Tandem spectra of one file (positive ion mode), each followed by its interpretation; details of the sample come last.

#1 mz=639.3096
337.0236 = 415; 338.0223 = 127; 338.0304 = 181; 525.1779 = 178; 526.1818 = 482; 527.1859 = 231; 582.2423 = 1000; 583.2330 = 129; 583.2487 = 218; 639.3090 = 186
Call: Precursor loses C4H8 to 583.2487. No confident formula. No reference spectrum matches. RT 1.3 min. Energy setting: 15.

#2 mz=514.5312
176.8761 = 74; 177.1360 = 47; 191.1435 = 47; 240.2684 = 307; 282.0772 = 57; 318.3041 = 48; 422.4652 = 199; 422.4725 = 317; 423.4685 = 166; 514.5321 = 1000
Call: Precursor loses C3H9NO2 to 423.4685. No confident formula. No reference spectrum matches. RT 2.6 min. Energy setting: 15.

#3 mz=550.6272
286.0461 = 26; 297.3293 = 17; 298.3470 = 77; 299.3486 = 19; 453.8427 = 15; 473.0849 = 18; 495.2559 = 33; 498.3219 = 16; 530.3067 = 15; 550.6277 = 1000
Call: Best ion formula, uncertain: C38H80N+. RT 3.3 min. Energy setting: 15.

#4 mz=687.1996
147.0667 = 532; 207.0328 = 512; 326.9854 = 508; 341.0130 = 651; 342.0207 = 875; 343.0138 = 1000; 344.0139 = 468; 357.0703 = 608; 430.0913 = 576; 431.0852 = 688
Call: Fragments with one fitting formula: 147.0667 C7H7N4+. No confident formula. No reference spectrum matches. The spectrum may be mixed. RT 4.3 min. Energy setting: 15.

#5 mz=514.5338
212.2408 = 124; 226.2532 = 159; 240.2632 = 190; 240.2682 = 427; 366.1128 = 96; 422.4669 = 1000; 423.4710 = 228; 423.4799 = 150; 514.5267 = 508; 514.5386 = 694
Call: Best ion formula, uncertain: C36H68N+. RT 5.8 min. Energy setting: 15.

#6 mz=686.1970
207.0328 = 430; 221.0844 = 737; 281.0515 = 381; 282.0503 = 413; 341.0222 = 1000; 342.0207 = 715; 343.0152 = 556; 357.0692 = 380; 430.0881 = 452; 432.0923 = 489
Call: No confident formula. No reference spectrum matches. The spectrum may be mixed. RT 6.5 min. Energy setting: 15.

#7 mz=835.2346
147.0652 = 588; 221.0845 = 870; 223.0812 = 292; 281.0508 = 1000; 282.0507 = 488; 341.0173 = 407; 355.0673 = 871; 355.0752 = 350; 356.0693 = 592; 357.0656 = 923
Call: Fragments with one fitting formula: 147.0652 C6H11O4+. No confident formula. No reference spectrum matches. RT 7.3 min. Energy setting: 15.

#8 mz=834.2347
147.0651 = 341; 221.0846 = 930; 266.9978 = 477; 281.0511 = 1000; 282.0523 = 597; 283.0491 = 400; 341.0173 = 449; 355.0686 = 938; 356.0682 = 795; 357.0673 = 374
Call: Fragments with one fitting formula: 147.0651 C6H11O4+. No confident formula. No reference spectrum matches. RT 7.6 min. Energy setting: 15.

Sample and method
Acquired on: Waters SYNAPT G2-S
